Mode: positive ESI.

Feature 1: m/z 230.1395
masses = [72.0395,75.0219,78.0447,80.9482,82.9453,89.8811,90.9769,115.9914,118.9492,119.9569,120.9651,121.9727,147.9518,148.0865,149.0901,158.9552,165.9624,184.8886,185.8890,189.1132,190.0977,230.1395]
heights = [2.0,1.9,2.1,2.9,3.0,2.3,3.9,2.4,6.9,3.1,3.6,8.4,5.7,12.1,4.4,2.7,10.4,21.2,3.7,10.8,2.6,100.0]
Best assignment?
Tentative composition C12H16N5+. This spectrum alone may not be enough to confirm it. It comes off at 7.1 min.

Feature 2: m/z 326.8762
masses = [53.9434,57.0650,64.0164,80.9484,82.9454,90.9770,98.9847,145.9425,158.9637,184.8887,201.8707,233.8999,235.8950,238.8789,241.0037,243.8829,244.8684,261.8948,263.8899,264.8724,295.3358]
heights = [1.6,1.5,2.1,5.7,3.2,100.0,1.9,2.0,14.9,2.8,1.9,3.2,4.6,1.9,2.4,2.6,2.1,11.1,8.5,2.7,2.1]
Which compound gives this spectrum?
Reads as inorganic or metal-containing ion. Estimated probability 0.80. It comes off at 7.1 min.

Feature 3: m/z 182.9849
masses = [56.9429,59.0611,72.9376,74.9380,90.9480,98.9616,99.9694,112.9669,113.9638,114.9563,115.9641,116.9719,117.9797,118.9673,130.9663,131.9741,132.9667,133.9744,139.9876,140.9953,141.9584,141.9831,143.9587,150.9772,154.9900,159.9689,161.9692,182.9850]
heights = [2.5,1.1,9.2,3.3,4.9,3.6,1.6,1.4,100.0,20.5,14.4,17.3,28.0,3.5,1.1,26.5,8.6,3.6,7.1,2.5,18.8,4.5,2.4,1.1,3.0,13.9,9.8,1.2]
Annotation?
Reads as inorganic or metal-containing ion. Estimated probability 0.80. It comes off at 7.2 min.

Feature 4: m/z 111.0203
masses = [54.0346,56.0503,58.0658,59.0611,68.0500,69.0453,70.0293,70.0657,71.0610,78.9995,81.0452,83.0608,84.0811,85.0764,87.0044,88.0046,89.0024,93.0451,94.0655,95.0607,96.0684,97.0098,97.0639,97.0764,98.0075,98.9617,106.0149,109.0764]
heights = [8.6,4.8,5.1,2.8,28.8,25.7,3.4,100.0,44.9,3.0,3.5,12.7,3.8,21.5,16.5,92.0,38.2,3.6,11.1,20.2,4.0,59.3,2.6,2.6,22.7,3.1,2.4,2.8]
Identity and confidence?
No formula scored well. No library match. It comes off at 7.3 min.

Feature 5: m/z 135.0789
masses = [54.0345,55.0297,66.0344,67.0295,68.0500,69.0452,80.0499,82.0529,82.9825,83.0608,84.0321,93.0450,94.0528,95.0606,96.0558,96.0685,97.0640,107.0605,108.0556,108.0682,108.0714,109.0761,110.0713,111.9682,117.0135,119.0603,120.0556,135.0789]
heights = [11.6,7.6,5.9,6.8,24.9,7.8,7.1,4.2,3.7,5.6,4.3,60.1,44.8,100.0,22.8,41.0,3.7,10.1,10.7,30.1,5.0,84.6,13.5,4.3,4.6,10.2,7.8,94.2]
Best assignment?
Neutral losses: HCN to 108.0682. By mass alone: 120.0556 C6H6N3+, 119.0603 C7H7N2+, 108.0556 C5H6N3+, 107.0605 C6H7N2+, 96.0558 C4H6N3+, 95.0606 C5H7N2+, 93.0450 C5H5N2+, 83.0608 C4H7N2+, 80.0499 C5H6N+, 67.0295 C3H3N2+. No formula scored well. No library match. It comes off at 7.3 min.

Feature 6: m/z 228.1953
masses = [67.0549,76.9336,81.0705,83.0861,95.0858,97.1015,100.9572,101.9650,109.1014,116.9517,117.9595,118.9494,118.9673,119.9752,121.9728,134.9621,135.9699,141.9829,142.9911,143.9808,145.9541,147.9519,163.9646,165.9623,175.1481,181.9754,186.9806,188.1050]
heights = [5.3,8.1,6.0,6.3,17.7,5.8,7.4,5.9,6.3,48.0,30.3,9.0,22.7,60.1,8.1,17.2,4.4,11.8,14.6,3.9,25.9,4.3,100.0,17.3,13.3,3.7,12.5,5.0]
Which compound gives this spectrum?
Tentative composition C13H26NO2+. Much of the strong signal is not assigned to this ion. It comes off at 7.3 min.

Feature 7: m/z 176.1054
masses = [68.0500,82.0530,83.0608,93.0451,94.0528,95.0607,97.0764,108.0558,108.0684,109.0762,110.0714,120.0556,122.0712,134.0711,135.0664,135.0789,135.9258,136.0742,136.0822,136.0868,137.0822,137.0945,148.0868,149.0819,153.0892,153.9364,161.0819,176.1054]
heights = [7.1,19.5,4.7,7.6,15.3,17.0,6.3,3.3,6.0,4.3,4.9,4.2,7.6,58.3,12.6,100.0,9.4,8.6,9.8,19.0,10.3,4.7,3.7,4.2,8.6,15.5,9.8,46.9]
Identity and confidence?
By mass alone: 161.0819 C8H9N4+, 137.0822 C6H9N4+, 136.0868 C7H10N3+, 135.0664 C6H7N4+, 134.0711 C7H8N3+, 122.0712 C6H8N3+, 97.0764 C5H9N2+. No formula scored well. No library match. It comes off at 7.4 min.

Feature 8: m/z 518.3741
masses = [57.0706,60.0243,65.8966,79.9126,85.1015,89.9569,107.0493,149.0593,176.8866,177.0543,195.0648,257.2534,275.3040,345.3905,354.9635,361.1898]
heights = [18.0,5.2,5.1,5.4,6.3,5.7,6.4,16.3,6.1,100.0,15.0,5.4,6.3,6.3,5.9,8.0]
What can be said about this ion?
By mass alone: 107.0493 C7H7O+, 85.1015 C6H13+. No formula scored well. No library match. It comes off at 7.4 min.

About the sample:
Organism or sample type: Homo sapiens
Instrument: Q Exactive
Material: blood plasma
Title: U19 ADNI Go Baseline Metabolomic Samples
Keywords: plasma
Accession: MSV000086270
